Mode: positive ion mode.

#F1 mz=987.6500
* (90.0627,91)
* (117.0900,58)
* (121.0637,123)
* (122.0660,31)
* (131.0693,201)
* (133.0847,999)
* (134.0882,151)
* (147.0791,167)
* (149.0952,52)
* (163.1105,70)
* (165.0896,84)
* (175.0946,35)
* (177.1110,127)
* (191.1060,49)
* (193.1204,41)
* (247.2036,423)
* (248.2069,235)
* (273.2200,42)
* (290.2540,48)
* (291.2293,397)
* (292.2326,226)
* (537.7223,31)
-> By mass alone: 163.1105 C11H15O+, 149.0952 C10H13O+, 133.0847 C6H13O3+, 131.0693 C6H11O3+, 121.0637 C8H9O+, 117.0900 C6H13O2+. Commonly read as 133.0847 (polyethylene glycol unit), though other structures fit. Formula: undetermined. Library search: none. Retention 828 s.

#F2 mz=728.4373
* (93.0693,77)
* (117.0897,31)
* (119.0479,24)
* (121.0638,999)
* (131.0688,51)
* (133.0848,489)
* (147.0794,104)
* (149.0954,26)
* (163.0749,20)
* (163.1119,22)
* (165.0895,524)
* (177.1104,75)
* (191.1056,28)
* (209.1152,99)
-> [M+NH4]+ of C34H62O15; best candidate, uncertain: OCCOCCOCCOCCOCCOCCOCCOCCOCCOCCOCCOCCOCCOCCOc1ccccc1. (p = 0.60). Retention 838 s.
Peak formulas, by exact mass: 209.1152 C12H17O3+ | 177.1104 C8H17O4+ | 165.0895 C10H13O2+ | 147.0794 C10H11O+ | 133.0848 C6H13O3+ | 131.0688 C6H11O3+ | 121.0638 C8H9O+ | 93.0693 C7H9+
Ranked candidates for C34H62O15 [M+NH4]+: 0.60 OCCOCCOCCOCCOCCOCCOCCOCCOCCOCCOCCOCCOCCOCCOc1ccccc1 | 0.40 not listed

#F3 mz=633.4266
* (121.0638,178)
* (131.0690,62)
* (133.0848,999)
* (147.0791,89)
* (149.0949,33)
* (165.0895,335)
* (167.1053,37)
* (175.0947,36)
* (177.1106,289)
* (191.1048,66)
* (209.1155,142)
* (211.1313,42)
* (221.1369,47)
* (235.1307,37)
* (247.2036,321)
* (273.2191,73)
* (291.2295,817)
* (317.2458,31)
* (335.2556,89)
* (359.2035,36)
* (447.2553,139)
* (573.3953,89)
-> Ion formula probably C32H61N2O10+. (p = 0.57). Retention 866 s.
Peak formulas, by exact mass: 573.3953 C31H57O9+ (CH4N2O lost) | 447.2553 C22H39O9+ | 335.2556 C21H35O3+ | 291.2295 C19H31O2+ | 273.2191 C19H29O+ | 247.2036 C17H27O+ | 221.1369 C10H21O5+ | 211.1313 C12H19O3+ | 209.1155 C12H17O3+ | 191.1048 C12H15O2+ | 177.1106 C8H17O4+ | 165.0895 C10H13O2+ | 147.0791 C10H11O+ | 133.0848 C6H13O3+ | 131.0690 C6H11O3+ | 121.0638 C8H9O+
Ranked candidates for C32H57NO10 [M+NH4]+: 0.18 CCCCCCCCCc1ccc(OCCOCCOCCOCCOCCOCCOCCOCCOC(N)=O)cc1 (in silico) | 0.82 not listed

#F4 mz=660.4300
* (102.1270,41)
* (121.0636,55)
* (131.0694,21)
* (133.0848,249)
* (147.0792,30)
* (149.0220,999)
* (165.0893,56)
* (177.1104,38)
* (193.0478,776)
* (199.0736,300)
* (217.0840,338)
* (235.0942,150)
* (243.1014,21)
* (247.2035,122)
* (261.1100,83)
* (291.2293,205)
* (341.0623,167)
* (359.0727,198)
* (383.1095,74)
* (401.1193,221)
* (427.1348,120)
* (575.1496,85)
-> By mass alone: 133.0848 C6H13O3+, 121.0636 C8H9O+. Commonly read as 133.0848 (polyethylene glycol unit), though other structures fit. Formula: undetermined. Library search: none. Retention 876 s.

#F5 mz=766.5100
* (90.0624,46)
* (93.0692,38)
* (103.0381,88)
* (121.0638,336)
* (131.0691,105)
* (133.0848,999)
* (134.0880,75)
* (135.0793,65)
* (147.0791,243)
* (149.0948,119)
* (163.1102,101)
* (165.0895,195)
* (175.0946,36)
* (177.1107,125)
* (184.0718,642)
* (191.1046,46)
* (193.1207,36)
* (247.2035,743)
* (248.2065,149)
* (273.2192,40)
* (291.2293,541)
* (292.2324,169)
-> By mass alone: 163.1102 C11H15O+, 149.0948 C10H13O+, 135.0793 C9H11O+, 133.0848 C6H13O3+, 131.0691 C6H11O3+, 121.0638 C8H9O+, 103.0381 C4H7O3+. Commonly read as 133.0848 (polyethylene glycol unit), though other structures fit. Formula: undetermined. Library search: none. Retention 841 s.

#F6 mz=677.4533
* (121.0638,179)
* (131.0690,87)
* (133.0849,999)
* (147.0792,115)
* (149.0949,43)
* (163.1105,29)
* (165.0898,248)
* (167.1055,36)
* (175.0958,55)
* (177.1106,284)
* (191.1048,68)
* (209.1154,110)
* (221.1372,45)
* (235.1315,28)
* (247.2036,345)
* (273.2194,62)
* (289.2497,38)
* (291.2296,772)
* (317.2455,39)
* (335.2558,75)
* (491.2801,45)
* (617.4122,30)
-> By mass alone: 165.0898 C10H13O2+, 133.0849 C6H13O3+, 131.0690 C6H11O3+, 121.0638 C8H9O+. Commonly read as 133.0849 (polyethylene glycol unit), though other structures fit. Candidate ion formulas, none certain: C34H65N2O11+, score 0.26. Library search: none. Retention 858 s.

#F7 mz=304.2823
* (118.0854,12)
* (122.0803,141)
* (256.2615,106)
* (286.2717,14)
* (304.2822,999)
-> Tentatively N,N-bis(2-hydroxyethyl)tridecan-1-amine oxide, CCCCCCCCCCCCC[N+]([O-])(CCO)CCO or a related isomer (C17H37NO3, [M+H]+). (p = 0.52). Retention 830 s.
Peak formulas, by exact mass: 304.2822 C17H38NO3+ (precursor) | 286.2717 C17H36NO2+ (H2O lost) | 256.2615 C16H34NO+ (CH4O2 lost) | 122.0803 C4H12NO3+ | 118.0854 C5H12NO2+
Ranked candidates for C17H37NO3 [M+H]+: 0.39 N,N-bis(2-hydroxyethyl)tridecan-1-amine oxide, CCCCCCCCCCCCC[N+]([O-])(CCO)CCO | 0.61 not listed

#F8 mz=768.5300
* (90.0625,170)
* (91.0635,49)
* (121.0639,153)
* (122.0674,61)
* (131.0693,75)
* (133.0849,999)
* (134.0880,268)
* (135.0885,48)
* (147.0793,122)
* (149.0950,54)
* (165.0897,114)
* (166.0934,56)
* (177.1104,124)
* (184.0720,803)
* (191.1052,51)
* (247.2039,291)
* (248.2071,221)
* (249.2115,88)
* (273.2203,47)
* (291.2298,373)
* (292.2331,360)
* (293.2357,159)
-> By mass alone: 149.0950 C10H13O+, 133.0849 C6H13O3+, 131.0693 C6H11O3+, 121.0639 C8H9O+. Commonly read as 133.0849 (polyethylene glycol unit), though other structures fit. Formula: undetermined. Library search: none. Retention 870 s.

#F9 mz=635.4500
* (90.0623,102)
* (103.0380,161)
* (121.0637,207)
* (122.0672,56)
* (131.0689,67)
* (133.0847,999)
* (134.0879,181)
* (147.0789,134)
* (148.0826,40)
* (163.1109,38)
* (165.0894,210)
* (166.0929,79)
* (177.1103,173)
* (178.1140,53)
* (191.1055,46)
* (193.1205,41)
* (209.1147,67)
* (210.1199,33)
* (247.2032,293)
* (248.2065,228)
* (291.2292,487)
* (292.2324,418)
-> By mass alone: 133.0847 C6H13O3+, 131.0689 C6H11O3+, 121.0637 C8H9O+, 103.0380 C4H7O3+. Commonly read as 133.0847 (polyethylene glycol unit), though other structures fit. Formula: undetermined. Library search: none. Retention 890 s.

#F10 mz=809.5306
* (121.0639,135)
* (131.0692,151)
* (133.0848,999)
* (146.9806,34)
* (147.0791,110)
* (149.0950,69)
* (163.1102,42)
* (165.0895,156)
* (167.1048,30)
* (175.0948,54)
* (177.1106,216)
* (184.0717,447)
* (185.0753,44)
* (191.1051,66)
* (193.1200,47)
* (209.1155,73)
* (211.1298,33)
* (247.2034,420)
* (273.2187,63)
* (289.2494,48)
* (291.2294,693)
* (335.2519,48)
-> By mass alone: 149.0950 C10H13O+, 133.0848 C6H13O3+, 131.0692 C6H11O3+, 121.0639 C8H9O+. Commonly read as 133.0848 (polyethylene glycol unit), though other structures fit. Formula: undetermined. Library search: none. Retention 831 s.

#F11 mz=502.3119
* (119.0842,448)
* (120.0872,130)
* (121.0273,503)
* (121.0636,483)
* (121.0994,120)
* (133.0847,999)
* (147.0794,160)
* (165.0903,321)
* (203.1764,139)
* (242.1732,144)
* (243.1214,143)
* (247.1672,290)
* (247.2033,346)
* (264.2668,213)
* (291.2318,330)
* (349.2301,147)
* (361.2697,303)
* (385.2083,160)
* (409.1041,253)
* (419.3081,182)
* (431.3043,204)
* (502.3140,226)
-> Ion formula probably C29H44NO6+. (p = 0.55). Retention 874 s.
Peak formulas, by exact mass: 502.3140 C29H44NO6+ (precursor) | 361.2697 C23H37O3+ | 264.2668 C18H34N+ | 247.2033 C17H27O+ | 247.1672 C16H23O2+ | 243.1214 C12H19O5+ | 242.1732 C13H24NO3+ | 165.0903 C10H13O2+ | 147.0794 C10H11O+ | 121.0994 C9H13+ | 121.0636 C8H9O+ | 121.0273 C7H5O2+ | 119.0842 C9H11+

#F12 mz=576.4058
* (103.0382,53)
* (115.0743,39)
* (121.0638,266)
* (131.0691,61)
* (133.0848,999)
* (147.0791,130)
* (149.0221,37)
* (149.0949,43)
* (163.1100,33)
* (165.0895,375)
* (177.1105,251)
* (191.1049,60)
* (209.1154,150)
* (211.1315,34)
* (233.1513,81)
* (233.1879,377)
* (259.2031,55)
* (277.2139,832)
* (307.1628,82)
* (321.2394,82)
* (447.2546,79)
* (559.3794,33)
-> [M+NH4]+ of C30H54O9; best candidate, uncertain: Anapoe-X-114, CC(C)(C)CC(C)(C)c1ccc(OCCOCCOCCOCCOCCOCCOCCOCCO)cc1. Likely class: Benzene and substituted derivatives. (p = 0.61). Retention 827 s.
Peak formulas, by exact mass: 447.2546 C22H39O9+ | 277.2139 C18H29O2+ | 259.2031 C18H27O+ | 233.1879 C16H25O+ | 233.1513 C15H21O2+ | 209.1154 C12H17O3+ | 191.1049 C12H15O2+ | 177.1105 C8H17O4+ | 165.0895 C10H13O2+ | 149.0949 C10H13O+ | 147.0791 C10H11O+ | 133.0848 C6H13O3+ | 131.0691 C6H11O3+ | 121.0638 C8H9O+ | 103.0382 C4H7O3+
Ranked candidates for C30H54O9 [M+NH4]+: 0.61 Anapoe-X-114, CC(C)(C)CC(C)(C)c1ccc(OCCOCCOCCOCCOCCOCCOCCOCCO)cc1 | 0.39 not listed

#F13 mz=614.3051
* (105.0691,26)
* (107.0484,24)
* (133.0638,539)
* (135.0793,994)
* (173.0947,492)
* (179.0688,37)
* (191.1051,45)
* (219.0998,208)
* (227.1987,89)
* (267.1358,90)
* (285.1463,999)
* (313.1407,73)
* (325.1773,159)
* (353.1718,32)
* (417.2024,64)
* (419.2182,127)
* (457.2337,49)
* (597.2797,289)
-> Tentatively CC(C)(c1ccc(OCC(O)COc2ccc(Cc3ccc(OCC4CO4)cc3)cc2)cc1)c1ccc(OCC2CO2)cc1 or a related isomer (C37H40O7, [M+NH4]+). (p = 0.51). Retention 884 s.
Peak formulas, by exact mass: 597.2797 C37H41O7+ (NH3 lost) | 457.2337 C30H33O4+ | 419.2182 C27H31O4+ | 417.2024 C27H29O4+ | 325.1773 C21H25O3+ | 313.1407 C19H21O4+ | 285.1463 C18H21O3+ | 267.1358 C18H19O2+ | 227.1987 C14H27O2+ | 219.0998 C13H15O3+ | 191.1051 C12H15O2+ | 173.0947 C12H13O+ | 135.0793 C9H11O+ | 133.0638 C9H9O+

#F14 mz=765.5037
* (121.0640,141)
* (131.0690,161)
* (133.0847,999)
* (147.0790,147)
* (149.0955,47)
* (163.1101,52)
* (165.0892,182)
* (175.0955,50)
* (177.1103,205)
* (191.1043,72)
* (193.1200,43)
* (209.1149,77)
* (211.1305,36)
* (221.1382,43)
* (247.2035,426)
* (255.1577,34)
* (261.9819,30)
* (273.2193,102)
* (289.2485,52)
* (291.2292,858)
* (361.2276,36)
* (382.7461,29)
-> Ion formula probably C38H73N2O13+. (p = 0.56). Retention 887 s.
Peak formulas, by exact mass: 291.2292 C19H31O2+ | 273.2193 C19H29O+ | 247.2035 C17H27O+ | 209.1149 C12H17O3+ | 193.1200 C12H17O2+ | 191.1043 C12H15O2+ | 177.1103 C8H17O4+ | 175.0955 C8H15O4+ | 165.0892 C10H13O2+ | 163.1101 C11H15O+ | 149.0955 C10H13O+ | 147.0790 C10H11O+ | 133.0847 C6H13O3+ | 131.0690 C6H11O3+ | 121.0640 C8H9O+

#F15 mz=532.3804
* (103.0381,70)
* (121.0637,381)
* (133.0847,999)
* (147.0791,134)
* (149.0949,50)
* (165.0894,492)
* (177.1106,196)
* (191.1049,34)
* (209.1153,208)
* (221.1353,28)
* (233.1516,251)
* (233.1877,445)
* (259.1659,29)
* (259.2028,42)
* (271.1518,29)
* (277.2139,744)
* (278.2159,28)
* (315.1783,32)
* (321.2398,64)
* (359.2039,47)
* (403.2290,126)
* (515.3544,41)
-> Likely CC(C)(C)CC(C)(C)c1ccc(OCCOCCOCCOCCOCCOCCOCCO)cc1 (C28H50O8, [M+NH4]+). Likely class: Benzene and substituted derivatives. (p = 0.73). Retention 837 s.
Peak formulas, by exact mass: 515.3544 C28H51O8+ (NH3 lost) | 403.2290 C20H35O8+ | 359.2039 C18H31O7+ | 277.2139 C18H29O2+ | 259.2028 C18H27O+ | 233.1877 C16H25O+ | 233.1516 C15H21O2+ | 209.1153 C12H17O3+ | 165.0894 C10H13O2+ | 149.0949 C10H13O+ | 147.0791 C10H11O+ | 121.0637 C8H9O+ | 103.0381 C4H7O3+
Ranked candidates for C28H50O8 [M+NH4]+: 0.73 CC(C)(C)CC(C)(C)c1ccc(OCCOCCOCCOCCOCCOCCOCCO)cc1 | 0.27 not listed

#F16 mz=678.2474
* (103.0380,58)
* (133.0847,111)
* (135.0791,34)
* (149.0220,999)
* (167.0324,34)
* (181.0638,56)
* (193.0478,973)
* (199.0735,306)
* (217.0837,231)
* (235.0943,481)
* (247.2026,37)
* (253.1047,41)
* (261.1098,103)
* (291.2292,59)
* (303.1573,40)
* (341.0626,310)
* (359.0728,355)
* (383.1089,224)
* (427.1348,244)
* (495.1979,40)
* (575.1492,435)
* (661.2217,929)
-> C36H40NO12+; most likely C36H36O12 as [M+NH4]+. No structure assigned. (p = 0.71). Retention 852 s.
Peak formulas, by exact mass: 661.2217 C36H37O12+ (NH3 lost) | 575.1492 C31H27O11+ | 495.1979 C28H31O8+ | 427.1348 C23H23O8+ | 383.1089 C21H19O7+ | 359.0728 C18H15O8+ | 341.0626 C18H13O7+ | 303.1573 C18H23O4+ | 291.2292 C19H31O2+ | 261.1098 C15H17O4+ | 253.1047 C13H17O5+ | 235.0943 C13H15O4+ | 217.0837 C13H13O3+ | 199.0735 C13H11O2+ | 193.0478 C10H9O4+ | 181.0638 C13H9O+ | 149.0220 C8H5O3+ | 133.0847 C6H13O3+ | 103.0380 C4H7O3+
Ranked candidates for C36H36O12 [M+NH4]+: 0.06 CC1(C)COC(=O)c2ccc(cc2)C(=O)OCCOC(=O)c2ccc(cc2)C(=O)OCC(C)(C)COC(=O)c2ccc(cc2)C(=O)OC1 (in silico) | 0.05 CC1(C)COC(=O)c2cccc(c2)C(=O)OCCOC(=O)c2cccc(c2)C(=O)OCC(C)(C)COC(=O)c2cccc(c2)C(=O)OC1 (in silico) | 0.89 not listed

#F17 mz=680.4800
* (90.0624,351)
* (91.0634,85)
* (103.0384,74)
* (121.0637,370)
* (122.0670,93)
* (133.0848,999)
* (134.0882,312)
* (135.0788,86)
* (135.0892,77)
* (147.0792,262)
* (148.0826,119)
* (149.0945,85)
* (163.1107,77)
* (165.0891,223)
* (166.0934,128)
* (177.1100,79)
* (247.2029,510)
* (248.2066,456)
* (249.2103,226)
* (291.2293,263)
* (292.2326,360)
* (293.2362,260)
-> By mass alone: 163.1107 C11H15O+, 149.0945 C10H13O+, 133.0848 C6H13O3+, 121.0637 C8H9O+, 103.0384 C4H7O3+. Commonly read as 133.0848 (polyethylene glycol unit), though other structures fit. Formula: undetermined. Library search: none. Retention 889 s.

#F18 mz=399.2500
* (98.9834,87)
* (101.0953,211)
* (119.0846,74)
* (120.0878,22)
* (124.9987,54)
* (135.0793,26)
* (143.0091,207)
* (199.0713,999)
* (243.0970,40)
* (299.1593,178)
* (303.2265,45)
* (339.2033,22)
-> By mass alone: 119.0846 C9H11+, 101.0953 C6H13O+. Formula: undetermined. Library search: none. Retention 841 s.

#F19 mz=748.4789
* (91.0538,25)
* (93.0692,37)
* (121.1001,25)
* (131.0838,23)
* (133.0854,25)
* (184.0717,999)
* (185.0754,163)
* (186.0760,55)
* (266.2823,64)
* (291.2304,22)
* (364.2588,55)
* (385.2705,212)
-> Formula: undetermined. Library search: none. Retention 859 s.

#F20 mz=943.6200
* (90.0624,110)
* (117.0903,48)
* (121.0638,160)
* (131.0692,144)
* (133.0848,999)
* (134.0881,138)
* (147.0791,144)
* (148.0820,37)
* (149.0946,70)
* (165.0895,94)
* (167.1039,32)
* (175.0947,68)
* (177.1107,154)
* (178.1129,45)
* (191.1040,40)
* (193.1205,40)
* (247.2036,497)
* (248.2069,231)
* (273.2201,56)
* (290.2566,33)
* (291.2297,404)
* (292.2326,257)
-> By mass alone: 149.0946 C10H13O+, 133.0848 C6H13O3+, 131.0692 C6H11O3+, 121.0638 C8H9O+. Commonly read as 133.0848 (polyethylene glycol unit), though other structures fit. Formula: undetermined. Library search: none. Retention 833 s.

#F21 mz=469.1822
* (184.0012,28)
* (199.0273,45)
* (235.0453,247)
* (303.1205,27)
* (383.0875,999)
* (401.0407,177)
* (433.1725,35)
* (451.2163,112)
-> Ion formula probably C26H29O8+. This scan alone may not settle the call. Much of the strong signal is not assigned to this ion. Retention 831 s.

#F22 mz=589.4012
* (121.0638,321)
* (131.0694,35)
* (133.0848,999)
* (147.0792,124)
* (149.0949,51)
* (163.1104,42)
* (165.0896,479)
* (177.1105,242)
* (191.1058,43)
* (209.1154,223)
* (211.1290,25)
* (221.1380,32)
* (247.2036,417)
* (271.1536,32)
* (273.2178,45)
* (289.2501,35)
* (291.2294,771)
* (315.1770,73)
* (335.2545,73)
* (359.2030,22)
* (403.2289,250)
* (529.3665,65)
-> C30H57N2O9+; most likely C30H53NO9 as [M+NH4]+. No structure assigned. (p = 0.80). Retention 878 s.
Peak formulas, by exact mass: 403.2289 C20H35O8+ | 335.2545 C21H35O3+ | 315.1770 C16H27O6+ | 291.2294 C19H31O2+ | 247.2036 C17H27O+ | 209.1154 C12H17O3+ | 191.1058 C12H15O2+ | 177.1105 C8H17O4+ | 165.0896 C10H13O2+ | 163.1104 C11H15O+ | 149.0949 C10H13O+ | 147.0792 C10H11O+ | 133.0848 C6H13O3+ | 121.0638 C8H9O+
Ranked candidates for C30H53NO9 [M+NH4]+: 0.11 CCCCCCCCCc1ccc(OCCOCCOCCOCCOCCOCCOCCOC(N)=O)cc1 (in silico) | 0.89 not listed

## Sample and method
Organism or sample type: Homo sapiens
Acquired on: LTQ Orbitrap Velos
Preparation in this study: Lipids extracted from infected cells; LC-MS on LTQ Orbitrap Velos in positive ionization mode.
Dose: MOI 5
Method: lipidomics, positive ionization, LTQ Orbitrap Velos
Material: cells
Strain: 2B4
Time: 48 h post-infection
Treatment: icSARS-CoV delta ORF6 mutant infection
Study: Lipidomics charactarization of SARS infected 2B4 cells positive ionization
